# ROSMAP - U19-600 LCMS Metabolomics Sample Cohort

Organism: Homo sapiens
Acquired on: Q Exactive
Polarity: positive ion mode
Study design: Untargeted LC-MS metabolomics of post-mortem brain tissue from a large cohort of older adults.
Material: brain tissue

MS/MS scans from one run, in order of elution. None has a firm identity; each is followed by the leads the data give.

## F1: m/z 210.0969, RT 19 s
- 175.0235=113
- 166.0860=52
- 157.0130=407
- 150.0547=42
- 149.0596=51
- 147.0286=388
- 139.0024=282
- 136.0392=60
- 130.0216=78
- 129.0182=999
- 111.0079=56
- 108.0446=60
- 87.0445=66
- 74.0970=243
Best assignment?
Best ion formula, uncertain: C7H16NO6+.
Peak formulas, by exact mass: m/z 74.0970 C4H12N+; m/z 87.0445 C4H7O2+; m/z 108.0446 C6H6NO+; m/z 111.0079 C5H3O3+ (loss of C2H13NO3); m/z 129.0182 C5H5O4+ (loss of C2H11NO2); m/z 147.0286 C5H7O5+ (loss of C2H9NO)

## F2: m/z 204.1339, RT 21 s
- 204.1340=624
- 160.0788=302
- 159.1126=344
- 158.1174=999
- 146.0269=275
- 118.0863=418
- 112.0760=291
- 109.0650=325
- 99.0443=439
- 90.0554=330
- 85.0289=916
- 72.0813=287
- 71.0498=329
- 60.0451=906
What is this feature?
Best ion formula, uncertain: C8H18N3O3+.
Peak formulas, by exact mass: m/z 60.0451 C2H6NO+; m/z 71.0498 C4H7O+; m/z 72.0813 C4H10N+; m/z 85.0289 C4H5O2+; m/z 90.0554 C3H8NO2+; m/z 99.0443 C5H7O2+; m/z 109.0650 C7H9O+ (loss of CH9N3O2); m/z 112.0760 C6H10NO+ (loss of C2H8N2O2); m/z 118.0863 C5H12NO2+ (loss of C3H6N2O); m/z 159.1126 C7H15N2O2+ (loss of CH3NO); m/z 204.1340 C8H18N3O3+ precursor

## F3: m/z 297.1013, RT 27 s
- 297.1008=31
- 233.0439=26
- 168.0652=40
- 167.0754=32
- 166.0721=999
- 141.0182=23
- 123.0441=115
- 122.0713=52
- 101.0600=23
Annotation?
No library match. No formula scored well. Small ions: 123.0441 C7H7O2+, 122.0713 C6H8N3+.

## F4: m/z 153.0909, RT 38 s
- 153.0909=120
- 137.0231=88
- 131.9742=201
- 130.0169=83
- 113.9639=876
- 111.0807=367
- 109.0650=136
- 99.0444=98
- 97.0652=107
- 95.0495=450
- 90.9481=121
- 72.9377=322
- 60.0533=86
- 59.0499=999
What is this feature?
C9H13O2+; most likely C9H12O2 as [M+H]+. No structure assigned.
Peak formulas, by exact mass: m/z 59.0499 C3H7O+ (loss of C6H6O); m/z 95.0495 C6H7O+ (loss of C3H6O); m/z 97.0652 C6H9O+ (loss of C3H4O); m/z 99.0444 C5H7O2+ (loss of C4H6); m/z 109.0650 C7H9O+ (loss of C2H4O); m/z 111.0807 C7H11O+ (loss of C2H2O); m/z 153.0909 C9H13O2+ precursor

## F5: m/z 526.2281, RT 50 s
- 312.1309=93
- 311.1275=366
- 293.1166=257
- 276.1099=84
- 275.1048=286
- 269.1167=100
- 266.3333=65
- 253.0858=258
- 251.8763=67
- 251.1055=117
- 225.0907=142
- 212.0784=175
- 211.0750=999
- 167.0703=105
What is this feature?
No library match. No formula scored well. Small ions: 167.0703 C9H11O3+.

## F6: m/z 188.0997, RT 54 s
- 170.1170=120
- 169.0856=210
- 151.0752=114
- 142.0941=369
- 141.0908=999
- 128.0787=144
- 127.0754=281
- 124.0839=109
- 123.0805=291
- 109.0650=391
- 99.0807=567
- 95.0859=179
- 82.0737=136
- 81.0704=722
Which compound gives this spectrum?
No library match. No formula scored well. Mass differences fit C2H4O2 to 128.0787.

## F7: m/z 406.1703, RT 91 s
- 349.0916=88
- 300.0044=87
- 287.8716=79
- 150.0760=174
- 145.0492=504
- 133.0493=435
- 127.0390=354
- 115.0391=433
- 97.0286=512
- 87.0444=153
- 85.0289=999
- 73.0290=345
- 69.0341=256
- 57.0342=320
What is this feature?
Tentatively OC1COC(OCC2OC(Oc3ccccc3)C(O)C(O)C2O)C(O)C1O or a related isomer (C17H24O10, [M+NH4]+).
Peak formulas, by exact mass: m/z 57.0342 C3H5O+; m/z 69.0341 C4H5O+; m/z 73.0290 C3H5O2+; m/z 85.0289 C4H5O2+; m/z 87.0444 C4H7O2+; m/z 97.0286 C5H5O2+; m/z 115.0391 C5H7O3+; m/z 127.0390 C6H7O3+; m/z 133.0493 C5H9O4+; m/z 145.0492 C6H9O4+; m/z 150.0760 C5H12NO4+
Possible structures for C17H24O10 [M+NH4]+ (probability): OC1COC(OCC2OC(Oc3ccccc3)C(O)C(O)C2O)C(O)C1O: 43%; OCC1OC(OCC2OC(Oc3ccccc3)C(O)C(O)C2O)C(O)C1O: 22%; OCC1(O)COC(OCC2OC(Oc3ccccc3)C(O)C(O)C2O)C1O: 4%; none of these: 31%

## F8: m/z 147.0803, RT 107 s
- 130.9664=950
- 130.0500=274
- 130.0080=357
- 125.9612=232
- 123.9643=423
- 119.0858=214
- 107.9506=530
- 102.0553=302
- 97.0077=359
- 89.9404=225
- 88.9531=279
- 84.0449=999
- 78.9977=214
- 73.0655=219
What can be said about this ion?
Ion formula C10H11O+; adduct and structure open. This ion alone may not settle the call. Some main peaks are unassigned, so the spectrum may be mixed.

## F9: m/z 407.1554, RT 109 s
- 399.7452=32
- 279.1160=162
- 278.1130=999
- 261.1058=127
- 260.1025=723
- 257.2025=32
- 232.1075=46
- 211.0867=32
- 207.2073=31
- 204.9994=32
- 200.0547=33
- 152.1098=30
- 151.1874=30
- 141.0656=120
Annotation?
Best ion formula, uncertain: C18H23N4O7+. Likely class: Carboxylic acids and derivatives.
Peak formulas, by exact mass: m/z 141.0656 C6H9N2O2+; m/z 232.1075 C12H14N3O2+; m/z 260.1025 C13H14N3O3+; m/z 278.1130 C13H16N3O4+

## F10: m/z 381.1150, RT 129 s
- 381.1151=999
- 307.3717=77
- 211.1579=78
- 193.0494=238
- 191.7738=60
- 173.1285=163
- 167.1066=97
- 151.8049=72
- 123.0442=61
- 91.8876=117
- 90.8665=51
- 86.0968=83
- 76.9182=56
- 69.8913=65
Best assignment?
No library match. No formula scored well. Small ions: 173.1285 C8H17N2O2+, 123.0442 C7H7O2+, 86.0968 C5H12N+. Possible markers: 86.0968 (leucine or isoleucine immonium).

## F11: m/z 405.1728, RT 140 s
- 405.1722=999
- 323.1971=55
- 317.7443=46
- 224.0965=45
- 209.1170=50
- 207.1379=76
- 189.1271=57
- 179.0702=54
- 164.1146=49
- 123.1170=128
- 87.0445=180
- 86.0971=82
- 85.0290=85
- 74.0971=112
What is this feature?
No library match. No formula scored well. Small ions: 123.1170 C9H15+, 87.0445 C4H7O2+.

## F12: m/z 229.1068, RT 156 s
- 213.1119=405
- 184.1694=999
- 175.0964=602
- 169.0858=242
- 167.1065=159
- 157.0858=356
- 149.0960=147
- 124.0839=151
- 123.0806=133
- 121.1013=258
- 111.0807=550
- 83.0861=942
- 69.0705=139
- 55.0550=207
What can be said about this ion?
Ion formula C11H17O5+; adduct and structure open.
Peak formulas, by exact mass: m/z 55.0550 C4H7+; m/z 69.0705 C5H9+; m/z 83.0861 C6H11+; m/z 111.0807 C7H11O+; m/z 121.1013 C9H13+; m/z 123.0806 C8H11O+; m/z 149.0960 C10H13O+ (loss of CH4O4); m/z 157.0858 C8H13O3+ (loss of C3H4O2); m/z 167.1065 C10H15O2+ (loss of CH2O3); m/z 169.0858 C9H13O3+ (loss of C2H4O2); m/z 175.0964 C8H15O4+ (loss of C3H2O)

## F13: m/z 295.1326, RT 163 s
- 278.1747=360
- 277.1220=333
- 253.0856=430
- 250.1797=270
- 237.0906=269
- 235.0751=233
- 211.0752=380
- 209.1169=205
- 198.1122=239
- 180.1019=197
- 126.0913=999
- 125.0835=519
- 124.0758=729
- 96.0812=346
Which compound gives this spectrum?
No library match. No formula scored well. Mass differences fit H2O to 277.1220, C3H6 to 253.0856. Small ions: 126.0913 C7H12NO+, 124.0758 C7H10NO+, 96.0812 C6H10N+.

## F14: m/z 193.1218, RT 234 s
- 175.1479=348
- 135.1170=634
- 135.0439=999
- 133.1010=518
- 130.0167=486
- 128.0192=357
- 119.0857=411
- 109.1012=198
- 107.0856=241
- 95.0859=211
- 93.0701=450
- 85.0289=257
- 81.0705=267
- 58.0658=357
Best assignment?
C12H17O2+; most likely C12H16O2 as [M+H]+. No structure assigned.
Peak formulas, by exact mass: m/z 81.0705 C6H9+; m/z 85.0289 C4H5O2+; m/z 93.0701 C7H9+; m/z 95.0859 C7H11+ (loss of C5H6O2); m/z 107.0856 C8H11+ (loss of C4H6O2); m/z 109.1012 C8H13+ (loss of C4H4O2); m/z 119.0857 C9H11+ (loss of C3H6O2); m/z 133.1010 C10H13+ (loss of C2H4O2); m/z 135.0439 C8H7O2+ (loss of C4H10); m/z 135.1170 C10H15+ (loss of C2H2O2)
Possible structures for C12H16O2 [M+H]+ (probability): Benzyl isovalerate, CC(C)CC(=O)OCc1ccccc1: 33%; none of these: 67%

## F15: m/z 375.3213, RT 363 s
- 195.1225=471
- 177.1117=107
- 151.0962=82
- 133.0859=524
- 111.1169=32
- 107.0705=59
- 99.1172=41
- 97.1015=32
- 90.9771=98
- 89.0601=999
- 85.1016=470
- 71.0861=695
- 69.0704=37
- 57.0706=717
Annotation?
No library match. No formula scored well. Small ions: 133.0859 C6H13O3+, 107.0705 C4H11O3+, 89.0601 C4H9O2+, 85.1016 C6H13+. Possible markers: 133.0859 (polyethylene glycol unit), 89.0601 (polyethylene glycol unit).
